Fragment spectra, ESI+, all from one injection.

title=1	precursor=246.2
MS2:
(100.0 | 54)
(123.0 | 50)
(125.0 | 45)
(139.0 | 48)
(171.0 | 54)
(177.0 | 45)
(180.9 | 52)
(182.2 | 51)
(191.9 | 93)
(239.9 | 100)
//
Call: Tentative composition C14H32NO2+. A better scan would help confirm this. tR 3.7 min.

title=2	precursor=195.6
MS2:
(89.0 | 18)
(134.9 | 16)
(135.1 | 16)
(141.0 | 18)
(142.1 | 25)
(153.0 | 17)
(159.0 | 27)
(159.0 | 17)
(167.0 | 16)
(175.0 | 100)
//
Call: Reads as inorganic or metal-containing ion. tR 3.9 min.

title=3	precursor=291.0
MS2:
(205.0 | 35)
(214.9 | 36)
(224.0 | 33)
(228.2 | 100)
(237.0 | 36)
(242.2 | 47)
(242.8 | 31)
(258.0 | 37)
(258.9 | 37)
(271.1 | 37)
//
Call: Reads as inorganic or metal-containing ion. tR 3.9 min.

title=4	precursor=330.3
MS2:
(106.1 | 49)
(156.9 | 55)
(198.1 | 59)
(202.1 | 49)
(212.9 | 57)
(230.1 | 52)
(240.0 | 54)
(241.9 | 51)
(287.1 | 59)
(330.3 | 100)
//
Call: Tentative composition C20H44NO2+. The call may need more than this one scan. tR 4.9 min.

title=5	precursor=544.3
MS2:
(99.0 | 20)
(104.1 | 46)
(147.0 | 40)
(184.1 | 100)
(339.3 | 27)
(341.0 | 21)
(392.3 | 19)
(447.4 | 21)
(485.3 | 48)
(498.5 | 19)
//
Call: Tentatively the lipid LPC 20:4 (C28H50NO7P, [M+H]+). tR 6.2 min.

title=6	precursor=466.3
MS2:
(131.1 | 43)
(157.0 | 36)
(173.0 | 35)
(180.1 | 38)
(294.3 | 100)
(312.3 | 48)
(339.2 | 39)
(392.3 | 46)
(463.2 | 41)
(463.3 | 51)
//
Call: Tentative composition C23H49NO6P+. A better scan would help confirm this. tR 6.9 min.

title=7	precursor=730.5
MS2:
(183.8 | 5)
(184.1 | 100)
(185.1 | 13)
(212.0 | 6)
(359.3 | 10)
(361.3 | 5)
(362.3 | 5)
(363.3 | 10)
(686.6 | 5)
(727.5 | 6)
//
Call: Likely the lipid PC 32:2 (C40H76NO8P, [M+H]+). tR 8.4 min.

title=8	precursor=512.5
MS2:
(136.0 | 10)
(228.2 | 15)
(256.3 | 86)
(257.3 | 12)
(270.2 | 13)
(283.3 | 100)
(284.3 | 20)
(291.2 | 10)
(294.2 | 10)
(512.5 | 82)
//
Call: Tentative composition C32H66NO3+. A better scan would help confirm this. tR 8.5 min.

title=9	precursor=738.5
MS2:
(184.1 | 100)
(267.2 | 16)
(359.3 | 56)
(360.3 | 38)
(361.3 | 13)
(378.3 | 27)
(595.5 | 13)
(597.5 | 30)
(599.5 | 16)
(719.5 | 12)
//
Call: Tentative composition C42H77NO7P+. tR 8.7 min.

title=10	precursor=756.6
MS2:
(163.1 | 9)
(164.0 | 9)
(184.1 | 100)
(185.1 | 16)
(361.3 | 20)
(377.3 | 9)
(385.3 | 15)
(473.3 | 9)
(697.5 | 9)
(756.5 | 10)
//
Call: Likely the lipid PC 34:3 (C42H78NO8P, [M+H]+). tR 8.8 min.

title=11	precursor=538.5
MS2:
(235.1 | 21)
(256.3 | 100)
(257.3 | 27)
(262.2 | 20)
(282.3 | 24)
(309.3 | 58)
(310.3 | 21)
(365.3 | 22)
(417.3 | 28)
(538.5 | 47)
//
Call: Tentative composition C34H68NO3+. tR 8.8 min.

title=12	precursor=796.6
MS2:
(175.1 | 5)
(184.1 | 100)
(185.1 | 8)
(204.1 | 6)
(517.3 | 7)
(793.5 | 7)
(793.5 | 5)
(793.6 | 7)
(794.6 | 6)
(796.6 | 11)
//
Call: Tentative composition C45H83NO8P+. tR 8.9 min.

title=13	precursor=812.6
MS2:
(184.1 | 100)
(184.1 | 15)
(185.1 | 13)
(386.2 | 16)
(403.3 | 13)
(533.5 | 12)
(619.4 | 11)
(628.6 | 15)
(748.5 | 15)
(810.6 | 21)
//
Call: Tentatively the lipid PC 38:3 (C46H86NO8P, [M+H]+). tR 9.3 min.

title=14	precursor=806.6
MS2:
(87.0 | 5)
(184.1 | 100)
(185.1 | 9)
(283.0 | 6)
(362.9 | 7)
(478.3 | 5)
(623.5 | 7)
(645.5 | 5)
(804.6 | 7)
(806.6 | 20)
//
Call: Likely the lipid PC 38:6 (C46H80NO8P, [M+H]+). tR 9.7 min.

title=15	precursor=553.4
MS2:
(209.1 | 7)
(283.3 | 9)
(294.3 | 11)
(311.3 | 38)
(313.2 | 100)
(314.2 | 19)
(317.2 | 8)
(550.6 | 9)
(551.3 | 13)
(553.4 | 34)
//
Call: [M+Na]+ of C33H54O5; a weak lead is vitamin e succinate, Cc1c(C)c2c(c(C)c1OC(=O)CCC(=O)O)CCC(C)(CCCC(C)CCCC(C)CCCC(C)C)O2 or something close to it. tR 10.0 min.

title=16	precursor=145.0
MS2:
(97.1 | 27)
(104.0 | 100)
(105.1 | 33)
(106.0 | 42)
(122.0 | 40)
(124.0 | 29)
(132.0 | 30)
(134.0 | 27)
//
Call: Reads as inorganic or metal-containing ion. tR 10.1 min.

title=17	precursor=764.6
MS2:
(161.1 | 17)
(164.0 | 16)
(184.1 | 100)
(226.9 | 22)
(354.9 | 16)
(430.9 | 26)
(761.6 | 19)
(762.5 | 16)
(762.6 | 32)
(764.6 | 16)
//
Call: Tentative composition C44H79NO7P+. tR 10.4 min.

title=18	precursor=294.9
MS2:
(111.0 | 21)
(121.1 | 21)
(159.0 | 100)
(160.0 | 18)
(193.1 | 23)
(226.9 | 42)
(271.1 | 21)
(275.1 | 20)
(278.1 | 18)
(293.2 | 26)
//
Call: Reads as inorganic or metal-containing ion. A better scan would help confirm this. tR 12.4 min.

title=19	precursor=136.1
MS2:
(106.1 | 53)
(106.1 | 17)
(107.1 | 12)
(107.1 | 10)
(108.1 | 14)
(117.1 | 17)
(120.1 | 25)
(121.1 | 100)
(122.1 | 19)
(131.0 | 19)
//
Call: The ion is C9H14N+. tR 12.8 min.

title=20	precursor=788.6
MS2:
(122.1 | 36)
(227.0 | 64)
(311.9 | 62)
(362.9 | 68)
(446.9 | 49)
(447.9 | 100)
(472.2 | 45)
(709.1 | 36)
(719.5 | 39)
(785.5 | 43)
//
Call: Tentative composition C44H80NNaO7P+. Another ion of the same compound would help confirm this. tR 12.8 min.

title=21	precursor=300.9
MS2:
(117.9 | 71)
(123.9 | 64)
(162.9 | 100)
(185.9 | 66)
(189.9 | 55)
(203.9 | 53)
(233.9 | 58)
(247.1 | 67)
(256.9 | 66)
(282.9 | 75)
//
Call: Reads as inorganic or metal-containing ion. tR 13.3 min.

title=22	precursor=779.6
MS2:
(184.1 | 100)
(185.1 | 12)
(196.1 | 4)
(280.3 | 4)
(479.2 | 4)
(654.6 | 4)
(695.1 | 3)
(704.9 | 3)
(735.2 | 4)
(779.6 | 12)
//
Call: Tentatively the lipid PC 34:0 (C42H84NO8P, [M+NH4]+). tR 13.3 min.

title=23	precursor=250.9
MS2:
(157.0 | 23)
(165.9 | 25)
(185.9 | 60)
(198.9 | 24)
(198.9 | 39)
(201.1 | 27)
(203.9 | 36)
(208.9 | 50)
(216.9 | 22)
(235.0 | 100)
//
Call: Reads as inorganic or metal-containing ion. tR 13.4 min.

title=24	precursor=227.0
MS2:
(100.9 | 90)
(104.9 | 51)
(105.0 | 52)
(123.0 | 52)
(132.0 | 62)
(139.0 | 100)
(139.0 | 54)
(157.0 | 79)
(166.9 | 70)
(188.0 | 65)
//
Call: Reads as inorganic or metal-containing ion. tR 13.4 min.

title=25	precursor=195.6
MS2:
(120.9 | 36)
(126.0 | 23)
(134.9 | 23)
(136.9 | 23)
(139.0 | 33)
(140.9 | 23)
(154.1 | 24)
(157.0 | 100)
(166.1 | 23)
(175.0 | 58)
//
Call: Reads as inorganic or metal-containing ion. tR 13.7 min.

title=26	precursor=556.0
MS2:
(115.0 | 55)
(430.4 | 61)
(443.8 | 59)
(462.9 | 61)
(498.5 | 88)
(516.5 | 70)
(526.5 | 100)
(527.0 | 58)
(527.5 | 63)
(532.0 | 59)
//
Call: Reads as inorganic or metal-containing ion. tR 13.7 min.

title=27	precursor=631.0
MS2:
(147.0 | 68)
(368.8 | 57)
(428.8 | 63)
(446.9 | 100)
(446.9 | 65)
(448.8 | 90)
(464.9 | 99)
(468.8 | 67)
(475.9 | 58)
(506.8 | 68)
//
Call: Reads as inorganic or metal-containing ion. tR 13.8 min.

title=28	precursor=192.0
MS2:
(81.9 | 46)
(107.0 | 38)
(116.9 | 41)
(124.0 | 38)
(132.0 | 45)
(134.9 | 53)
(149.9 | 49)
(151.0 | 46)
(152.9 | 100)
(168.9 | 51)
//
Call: Reads as inorganic or metal-containing ion. tR 13.8 min.

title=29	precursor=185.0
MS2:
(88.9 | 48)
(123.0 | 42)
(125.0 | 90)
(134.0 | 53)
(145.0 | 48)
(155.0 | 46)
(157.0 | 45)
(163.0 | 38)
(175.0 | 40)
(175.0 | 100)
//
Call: Reads as inorganic or metal-containing ion. tR 13.9 min.

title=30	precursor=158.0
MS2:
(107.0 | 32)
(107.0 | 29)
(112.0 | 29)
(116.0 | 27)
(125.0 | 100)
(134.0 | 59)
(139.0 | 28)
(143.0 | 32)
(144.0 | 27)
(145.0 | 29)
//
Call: Reads as inorganic or metal-containing ion. tR 14.0 min.

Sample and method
Study organism: Bryozoan and Tunicates
Instrument: maXis
Preparation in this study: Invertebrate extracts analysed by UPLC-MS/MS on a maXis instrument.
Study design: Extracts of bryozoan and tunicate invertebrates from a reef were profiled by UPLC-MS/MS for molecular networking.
Method: UPLC-MS/MS, maXis
Material: invertebrate extract (bryozoan or tunicate)
Data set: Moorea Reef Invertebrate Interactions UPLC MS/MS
